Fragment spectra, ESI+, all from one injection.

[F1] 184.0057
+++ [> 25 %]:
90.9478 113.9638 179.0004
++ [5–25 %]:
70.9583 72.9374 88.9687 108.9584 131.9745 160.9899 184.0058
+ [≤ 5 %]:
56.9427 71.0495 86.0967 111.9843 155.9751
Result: Likely inorganic or metal-containing ion. (p = 0.80). Elutes at 1.1 min.

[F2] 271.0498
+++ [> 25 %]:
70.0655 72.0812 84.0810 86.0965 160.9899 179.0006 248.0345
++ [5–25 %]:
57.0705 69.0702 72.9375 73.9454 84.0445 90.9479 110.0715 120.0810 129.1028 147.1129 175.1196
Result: Likely iron adduct ion: FeC10H17NO4+. (p = 0.55). Elutes at 1.1 min.

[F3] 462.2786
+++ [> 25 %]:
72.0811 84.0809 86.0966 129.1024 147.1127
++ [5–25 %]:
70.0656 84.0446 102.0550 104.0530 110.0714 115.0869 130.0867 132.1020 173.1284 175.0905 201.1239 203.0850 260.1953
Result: Formula candidates: C25H40N3O3S+, score 0.62. Top candidate: [M+H]+ of C25H39N3O3S. Under C25H40N3O3S+: assigned ions: 201.1239 C9H17N2O3+, 175.0905 C7H15N2OS+, 173.1284 C8H17N2O2+, 147.1127 C6H15N2O2+, 132.1020 C6H14NO2+, 130.0867 C6H12NO2+, 129.1024 C6H13N2O+, 115.0869 C5H11N2O+, 110.0714 C5H8N3+, 104.0530 C4H10NS+, 102.0550 C4H8NO2+, 86.0966 C5H12N+, 84.0809 C5H10N+, 84.0446 C4H6NO+, 72.0811 C4H10N+, 70.0656 C4H8N+. Elutes at 1.3 min.

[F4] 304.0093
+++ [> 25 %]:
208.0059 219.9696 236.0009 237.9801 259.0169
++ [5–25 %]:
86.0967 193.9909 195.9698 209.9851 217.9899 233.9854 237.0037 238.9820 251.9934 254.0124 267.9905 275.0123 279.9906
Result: Low-mass fragments fit 86.0967 C5H12N+. Elutes at 1.6 min.

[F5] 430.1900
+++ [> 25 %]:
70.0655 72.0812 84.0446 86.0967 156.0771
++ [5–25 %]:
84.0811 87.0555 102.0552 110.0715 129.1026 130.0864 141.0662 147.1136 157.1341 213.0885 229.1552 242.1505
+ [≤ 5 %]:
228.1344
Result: Low-mass fragments fit 157.1341 C8H17N2O+, 156.0771 C6H10N3O2+, 147.1136 C6H15N2O2+, 141.0662 C6H9N2O2+, 130.0864 C6H12NO2+, 129.1026 C6H13N2O+, 110.0715 C5H8N3+, 102.0552 C4H8NO2+, 87.0555 C3H7N2O+, 86.0967 C5H12N+, 84.0811 C5H10N+, 84.0446 C4H6NO+, 72.0812 C4H10N+, 70.0655 C4H8N+. Often a marker: 110.0715 (histidine immonium), 86.0967 (leucine or isoleucine immonium), 84.0811 (lysine or pipecolate immonium); isomers are possible. Elutes at 1.8 min.

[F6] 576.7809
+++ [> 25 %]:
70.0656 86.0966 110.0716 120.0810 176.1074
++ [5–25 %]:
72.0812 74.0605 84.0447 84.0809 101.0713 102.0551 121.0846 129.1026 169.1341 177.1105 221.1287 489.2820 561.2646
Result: Low-mass fragments fit 169.1341 C9H17N2O+, 129.1026 C6H13N2O+, 120.0810 C8H10N+, 110.0716 C5H8N3+, 102.0551 C4H8NO2+, 101.0713 C4H9N2O+, 86.0966 C5H12N+, 84.0809 C5H10N+, 84.0447 C4H6NO+, 74.0605 C3H8NO+, 72.0812 C4H10N+, 70.0656 C4H8N+. Often a marker: 120.0810 (phenylalanine immonium), 110.0716 (histidine immonium), 86.0966 (leucine or isoleucine immonium); isomers are possible. Elutes at 2.2 min.

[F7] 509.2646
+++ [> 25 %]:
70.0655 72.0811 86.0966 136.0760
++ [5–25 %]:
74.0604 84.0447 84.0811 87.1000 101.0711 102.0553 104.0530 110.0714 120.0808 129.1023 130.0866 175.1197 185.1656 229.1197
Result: Low-mass fragments fit 136.0760 C8H10NO+, 130.0866 C6H12NO2+, 129.1023 C6H13N2O+, 120.0808 C8H10N+, 110.0714 C5H8N3+, 102.0553 C4H8NO2+, 101.0711 C4H9N2O+, 86.0966 C5H12N+, 84.0811 C5H10N+, 84.0447 C4H6NO+, 74.0604 C3H8NO+, 72.0811 C4H10N+, 70.0655 C4H8N+. Often a marker: 136.0760 (tyrosine immonium), 120.0808 (phenylalanine immonium), 110.0714 (histidine immonium); isomers are possible. Elutes at 2.4 min.

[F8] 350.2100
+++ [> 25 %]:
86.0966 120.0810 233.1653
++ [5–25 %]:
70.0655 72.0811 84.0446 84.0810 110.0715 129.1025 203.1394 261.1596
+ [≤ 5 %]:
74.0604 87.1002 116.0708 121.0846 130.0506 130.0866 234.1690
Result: Low-mass fragments fit 129.1025 C6H13N2O+, 120.0810 C8H10N+, 110.0715 C5H8N3+, 86.0966 C5H12N+, 84.0810 C5H10N+, 84.0446 C4H6NO+, 72.0811 C4H10N+, 70.0655 C4H8N+. Often a marker: 120.0810 (phenylalanine immonium), 86.0966 (leucine or isoleucine immonium); isomers are possible. Elutes at 2.4 min.

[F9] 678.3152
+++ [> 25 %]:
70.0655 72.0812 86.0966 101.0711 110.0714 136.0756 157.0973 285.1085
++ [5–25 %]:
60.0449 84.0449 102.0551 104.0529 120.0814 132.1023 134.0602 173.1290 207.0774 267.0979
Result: Low-mass fragments fit 173.1290 C8H17N2O2+, 157.0973 C7H13N2O2+, 136.0756 C8H10NO+, 132.1023 C6H14NO2+, 120.0814 C8H10N+, 110.0714 C5H8N3+, 102.0551 C4H8NO2+, 101.0711 C4H9N2O+, 86.0966 C5H12N+, 84.0449 C4H6NO+, 72.0812 C4H10N+, 70.0655 C4H8N+, 60.0449 C2H6NO+. Often a marker: 136.0756 (tyrosine immonium), 120.0814 (phenylalanine immonium), 110.0714 (histidine immonium); isomers are possible. Elutes at 2.5 min.

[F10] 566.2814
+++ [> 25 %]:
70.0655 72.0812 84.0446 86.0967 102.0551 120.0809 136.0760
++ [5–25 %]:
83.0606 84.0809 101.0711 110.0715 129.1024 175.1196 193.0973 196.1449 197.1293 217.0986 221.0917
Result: C26H40N5O9+; most likely C26H39N5O9 as [M+H]+. No structure assigned. A better scan would help confirm this. (p = 0.79). Elutes at 2.6 min.
Candidates for C26H39N5O9 [M+H]+, with the chance of each: CC(C)C(NC(=O)C(NC(=O)C(CCC(=O)O)NC(=O)C(Cc1ccc(O)cc1)NC(=O)CN)C(C)C)C(=O)O (in silico): 0.10; something else: 0.90
Peaks: 70.0655 C4H8N+; 72.0812 C4H10N+; 83.0606 C4H7N2+; 84.0446 C4H6NO+; 84.0809 C5H10N+; 86.0967 C5H12N+; 101.0711 C4H9N2O+; 102.0551 C4H8NO2+; 110.0715 C5H8N3+; 120.0809 C8H10N+; 129.1024 C6H13N2O+; 136.0760 C8H10NO+; 175.1196 C6H15N4O2+; 193.0973 C10H13N2O2+; 196.1449 C10H18N3O+; 197.1293 C10H17N2O2+; 221.0917 C11H13N2O3+

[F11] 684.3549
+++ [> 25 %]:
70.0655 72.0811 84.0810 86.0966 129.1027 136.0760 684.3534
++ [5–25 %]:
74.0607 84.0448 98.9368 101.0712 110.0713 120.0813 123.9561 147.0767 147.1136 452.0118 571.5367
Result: Formula candidates: C29H54N3O15+, score 0.11. Low-mass fragments fit 147.1136 C6H15N2O2+, 147.0767 C5H11N2O3+, 136.0760 C8H10NO+, 129.1027 C6H13N2O+, 120.0813 C8H10N+, 110.0713 C5H8N3+, 101.0712 C4H9N2O+, 86.0966 C5H12N+, 84.0810 C5H10N+, 84.0448 C4H6NO+, 74.0607 C3H8NO+, 72.0811 C4H10N+, 70.0655 C4H8N+. Often a marker: 136.0760 (tyrosine immonium), 120.0813 (phenylalanine immonium), 86.0966 (leucine or isoleucine immonium); isomers are possible. Elutes at 2.6 min.

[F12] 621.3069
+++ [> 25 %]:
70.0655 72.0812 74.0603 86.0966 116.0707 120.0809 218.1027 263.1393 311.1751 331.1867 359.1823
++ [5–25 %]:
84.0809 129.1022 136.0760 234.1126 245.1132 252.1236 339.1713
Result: Low-mass fragments fit 136.0760 C8H10NO+, 129.1022 C6H13N2O+, 120.0809 C8H10N+, 116.0707 C5H10NO2+, 86.0966 C5H12N+, 84.0809 C5H10N+, 74.0603 C3H8NO+, 72.0812 C4H10N+, 70.0655 C4H8N+. Often a marker: 120.0809 (phenylalanine immonium), 86.0966 (leucine or isoleucine immonium), 70.0655 (proline immonium); isomers are possible. Elutes at 3.5 min.

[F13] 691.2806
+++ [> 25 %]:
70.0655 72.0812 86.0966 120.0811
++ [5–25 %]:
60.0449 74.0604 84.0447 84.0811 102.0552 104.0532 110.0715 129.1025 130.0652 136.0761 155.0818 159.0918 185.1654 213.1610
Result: Low-mass fragments fit 159.0918 C10H11N2+, 155.0818 C7H11N2O2+, 136.0761 C8H10NO+, 130.0652 C9H8N+, 129.1025 C6H13N2O+, 120.0811 C8H10N+, 110.0715 C5H8N3+, 102.0552 C4H8NO2+, 86.0966 C5H12N+, 84.0811 C5H10N+, 84.0447 C4H6NO+, 74.0604 C3H8NO+, 72.0812 C4H10N+, 70.0655 C4H8N+, 60.0449 C2H6NO+. Often a marker: 136.0761 (tyrosine immonium), 120.0811 (phenylalanine immonium), 110.0715 (histidine immonium); isomers are possible. Elutes at 3.5 min.

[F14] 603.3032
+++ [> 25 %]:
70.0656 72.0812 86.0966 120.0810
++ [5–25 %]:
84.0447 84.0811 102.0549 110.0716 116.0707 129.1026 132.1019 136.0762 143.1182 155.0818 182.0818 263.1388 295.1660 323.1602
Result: The ion is C30H43N4O9+. Likely class: Carboxylic acids and derivatives. A better scan would help confirm this. (p = 0.90). Elutes at 3.6 min.
Peaks: 70.0656 C4H8N+; 72.0812 C4H10N+; 84.0447 C4H6NO+; 84.0811 C5H10N+; 86.0966 C5H12N+; 102.0549 C4H8NO2+; 110.0716 C5H8N3+; 116.0707 C5H10NO2+; 120.0810 C8H10N+; 129.1026 C6H13N2O+; 132.1019 C6H14NO2+; 136.0762 C8H10NO+; 143.1182 C7H15N2O+; 155.0818 C7H11N2O2+; 182.0818 C9H12NO3+; 263.1388 C14H19N2O3+; 295.1660 C15H23N2O4+; 323.1602 C16H23N2O5+

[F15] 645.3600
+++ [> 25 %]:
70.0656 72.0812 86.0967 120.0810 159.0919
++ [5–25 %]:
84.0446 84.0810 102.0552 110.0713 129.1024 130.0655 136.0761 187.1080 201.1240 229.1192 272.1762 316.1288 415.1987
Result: Low-mass fragments fit 159.0919 C10H11N2+, 136.0761 C8H10NO+, 130.0655 C9H8N+, 129.1024 C6H13N2O+, 120.0810 C8H10N+, 110.0713 C5H8N3+, 102.0552 C4H8NO2+, 86.0967 C5H12N+, 84.0810 C5H10N+, 84.0446 C4H6NO+, 72.0812 C4H10N+, 70.0656 C4H8N+. Often a marker: 159.0919 (tryptophan immonium), 120.0810 (phenylalanine immonium), 110.0713 (histidine immonium); isomers are possible. Elutes at 3.6 min.

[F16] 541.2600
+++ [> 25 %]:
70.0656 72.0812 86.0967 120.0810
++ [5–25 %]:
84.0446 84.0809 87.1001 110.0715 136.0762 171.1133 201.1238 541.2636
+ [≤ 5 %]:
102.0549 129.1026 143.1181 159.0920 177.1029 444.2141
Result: Low-mass fragments fit 171.1133 C8H15N2O2+, 136.0762 C8H10NO+, 120.0810 C8H10N+, 110.0715 C5H8N3+, 86.0967 C5H12N+, 84.0809 C5H10N+, 84.0446 C4H6NO+, 72.0812 C4H10N+, 70.0656 C4H8N+. Often a marker: 120.0810 (phenylalanine immonium), 110.0715 (histidine immonium), 86.0967 (leucine or isoleucine immonium); isomers are possible. Elutes at 3.6 min.

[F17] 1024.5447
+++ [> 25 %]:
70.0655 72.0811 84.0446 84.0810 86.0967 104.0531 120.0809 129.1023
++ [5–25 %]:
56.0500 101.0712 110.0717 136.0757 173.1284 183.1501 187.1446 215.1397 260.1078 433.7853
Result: Tentatively CCC(C)C(NC(=O)C(Cc1c[nH]c2ccccc12)NC(=O)C(C)NC(=O)C(CC(C)C)NC(=O)C(CC(C)C)NC(=O)C(N)CO)C(=O)NC(C(=O)NC(CCC(N)=O)C(=O)NC(C)C(=O)O)C(C)O or a related isomer (C47H75N11O13, [M+Na]+). Another ion of the same compound would help confirm this. (p = 0.50). Elutes at 3.8 min.
Peaks: 56.0500 C3H6N+; 70.0655 C4H8N+; 72.0811 C4H10N+; 84.0446 C4H6NO+; 84.0810 C5H10N+; 86.0967 C5H12N+; 101.0712 C4H9N2O+; 110.0717 C5H8N3+; 120.0809 C8H10N+; 129.1023 C6H13N2O+; 136.0757 C8H10NO+; 173.1284 C8H17N2O2+; 183.1501 C10H19N2O+; 187.1446 C9H19N2O2+; 215.1397 C10H19N2O3+

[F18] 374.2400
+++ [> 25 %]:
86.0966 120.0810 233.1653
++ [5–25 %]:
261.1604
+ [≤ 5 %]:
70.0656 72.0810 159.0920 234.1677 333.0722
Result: Low-mass fragments fit 120.0810 C8H10N+, 86.0966 C5H12N+. Often a marker: 120.0810 (phenylalanine immonium), 86.0966 (leucine or isoleucine immonium); isomers are possible. Elutes at 3.8 min.

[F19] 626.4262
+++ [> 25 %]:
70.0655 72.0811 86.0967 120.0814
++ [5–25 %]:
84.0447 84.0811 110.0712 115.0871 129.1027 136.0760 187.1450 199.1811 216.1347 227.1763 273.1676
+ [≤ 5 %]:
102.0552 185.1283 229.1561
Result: C30H56N7O7+; most likely C30H55N7O7 as [M+H]+. No structure assigned. A better scan would help confirm this. (p = 0.72). Elutes at 3.9 min.
Peaks: 70.0655 C4H8N+; 72.0811 C4H10N+; 84.0447 C4H6NO+; 84.0811 C5H10N+; 86.0967 C5H12N+; 102.0552 C4H8NO2+; 110.0712 C5H8N3+; 115.0871 C5H11N2O+; 120.0814 C8H10N+; 129.1027 C6H13N2O+; 136.0760 C8H10NO+; 185.1283 C9H17N2O2+; 187.1450 C9H19N2O2+; 199.1811 C11H23N2O+; 216.1347 C9H18N3O3+; 227.1763 C12H23N2O2+; 229.1561 C11H21N2O3+; 273.1676 C10H21N6O3+

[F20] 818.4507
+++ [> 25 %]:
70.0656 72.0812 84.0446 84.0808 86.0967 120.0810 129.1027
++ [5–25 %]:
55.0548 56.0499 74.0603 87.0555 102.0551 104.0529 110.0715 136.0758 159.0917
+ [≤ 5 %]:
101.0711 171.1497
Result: Low-mass fragments fit 159.0917 C10H11N2+, 136.0758 C8H10NO+, 129.1027 C6H13N2O+, 120.0810 C8H10N+, 110.0715 C5H8N3+, 102.0551 C4H8NO2+, 87.0555 C3H7N2O+, 86.0967 C5H12N+, 84.0808 C5H10N+, 84.0446 C4H6NO+, 74.0603 C3H8NO+, 72.0812 C4H10N+, 70.0656 C4H8N+, 56.0499 C3H6N+, 55.0548 C4H7+. Often a marker: 120.0810 (phenylalanine immonium), 110.0715 (histidine immonium), 86.0967 (leucine or isoleucine immonium); isomers are possible. Elutes at 4.0 min.

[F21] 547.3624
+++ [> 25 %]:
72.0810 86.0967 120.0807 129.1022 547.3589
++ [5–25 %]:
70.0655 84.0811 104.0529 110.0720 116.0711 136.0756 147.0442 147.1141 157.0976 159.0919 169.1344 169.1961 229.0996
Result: Low-mass fragments fit 169.1344 C9H17N2O+, 159.0919 C10H11N2+, 157.0976 C7H13N2O2+, 136.0756 C8H10NO+, 129.1022 C6H13N2O+, 120.0807 C8H10N+, 116.0711 C5H10NO2+, 86.0967 C5H12N+, 84.0811 C5H10N+, 72.0810 C4H10N+, 70.0655 C4H8N+. Often a marker: 159.0919 (tryptophan immonium), 120.0807 (phenylalanine immonium), 86.0967 (leucine or isoleucine immonium); isomers are possible. Elutes at 4.0 min.

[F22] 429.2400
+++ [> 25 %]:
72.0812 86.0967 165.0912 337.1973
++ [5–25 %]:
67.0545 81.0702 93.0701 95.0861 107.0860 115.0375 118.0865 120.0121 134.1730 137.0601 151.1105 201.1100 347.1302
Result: Low-mass fragments fit 137.0601 C8H9O2+, 118.0865 C5H12NO2+, 107.0860 C8H11+, 95.0861 C7H11+, 93.0701 C7H9+, 86.0967 C5H12N+, 81.0702 C6H9+, 72.0812 C4H10N+, 67.0545 C5H7+. Often a marker: 86.0967 (leucine or isoleucine immonium); isomers are possible. Elutes at 4.2 min.

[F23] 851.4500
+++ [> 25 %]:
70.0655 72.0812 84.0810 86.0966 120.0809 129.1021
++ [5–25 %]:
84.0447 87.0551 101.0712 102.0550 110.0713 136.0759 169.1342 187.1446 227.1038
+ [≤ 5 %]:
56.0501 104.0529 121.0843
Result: Low-mass fragments fit 169.1342 C9H17N2O+, 136.0759 C8H10NO+, 129.1021 C6H13N2O+, 120.0809 C8H10N+, 110.0713 C5H8N3+, 102.0550 C4H8NO2+, 101.0712 C4H9N2O+, 87.0551 C3H7N2O+, 86.0966 C5H12N+, 84.0810 C5H10N+, 84.0447 C4H6NO+, 72.0812 C4H10N+, 70.0655 C4H8N+. Often a marker: 136.0759 (tyrosine immonium), 120.0809 (phenylalanine immonium), 110.0713 (histidine immonium); isomers are possible. Elutes at 4.2 min.

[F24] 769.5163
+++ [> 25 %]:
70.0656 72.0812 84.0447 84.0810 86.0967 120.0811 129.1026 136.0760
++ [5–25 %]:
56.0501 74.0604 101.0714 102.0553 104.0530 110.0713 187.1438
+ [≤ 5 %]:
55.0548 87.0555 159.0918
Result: Low-mass fragments fit 136.0760 C8H10NO+, 129.1026 C6H13N2O+, 120.0811 C8H10N+, 110.0713 C5H8N3+, 102.0553 C4H8NO2+, 101.0714 C4H9N2O+, 86.0967 C5H12N+, 84.0810 C5H10N+, 84.0447 C4H6NO+, 74.0604 C3H8NO+, 72.0812 C4H10N+, 70.0656 C4H8N+, 56.0501 C3H6N+. Often a marker: 136.0760 (tyrosine immonium), 120.0811 (phenylalanine immonium), 110.0713 (histidine immonium); isomers are possible. Elutes at 4.5 min.

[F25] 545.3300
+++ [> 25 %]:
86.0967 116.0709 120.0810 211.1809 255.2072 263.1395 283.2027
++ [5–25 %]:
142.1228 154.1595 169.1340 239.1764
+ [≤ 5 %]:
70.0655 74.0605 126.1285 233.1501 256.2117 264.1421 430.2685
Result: Formula candidates: C24H45N6O8+, score 0.28. Low-mass fragments fit 169.1340 C9H17N2O+, 154.1595 C10H20N+, 142.1228 C8H16NO+, 120.0810 C8H10N+, 116.0709 C5H10NO2+, 86.0967 C5H12N+. Often a marker: 120.0810 (phenylalanine immonium), 86.0967 (leucine or isoleucine immonium); isomers are possible. Elutes at 4.5 min.

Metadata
Organism or sample type: Mus musculus
Mass spectrometer: Q Exactive
Material: caecum
Method: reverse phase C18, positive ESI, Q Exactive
Extract: methanol-water (1:1)
Title: ABX 3D Mouse Plates 1-16
